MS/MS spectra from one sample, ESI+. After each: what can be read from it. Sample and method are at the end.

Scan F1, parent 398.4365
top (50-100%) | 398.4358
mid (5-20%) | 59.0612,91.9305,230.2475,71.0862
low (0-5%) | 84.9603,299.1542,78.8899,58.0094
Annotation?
By mass alone: 71.0862 C5H11+, 59.0612 C2H7N2+. No confident formula. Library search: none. Eluted at 365 s.

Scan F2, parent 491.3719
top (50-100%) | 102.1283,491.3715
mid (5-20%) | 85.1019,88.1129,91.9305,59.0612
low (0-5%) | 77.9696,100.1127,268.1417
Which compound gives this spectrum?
Tentative composition C28H52NaO5+. Another ion of the same compound would help confirm this. Much of the strong signal is not assigned to this ion. Eluted at 366 s.

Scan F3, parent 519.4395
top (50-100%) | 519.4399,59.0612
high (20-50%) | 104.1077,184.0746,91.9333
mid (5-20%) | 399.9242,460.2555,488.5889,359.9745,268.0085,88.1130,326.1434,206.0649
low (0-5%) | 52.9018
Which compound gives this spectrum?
The ion is C31H60NaO4+. Another ion of the same compound would help confirm this. Much of the strong signal is not assigned to this ion. Eluted at 364 s.

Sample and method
Sample origin: Homo sapiens
MS platform: Q-Exactive
Preparation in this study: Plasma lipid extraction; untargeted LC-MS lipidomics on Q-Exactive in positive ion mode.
Material: plasma
Clinical group: early-stage lung cancer
Method: positive mode LC-MS, Q-Exactive
Data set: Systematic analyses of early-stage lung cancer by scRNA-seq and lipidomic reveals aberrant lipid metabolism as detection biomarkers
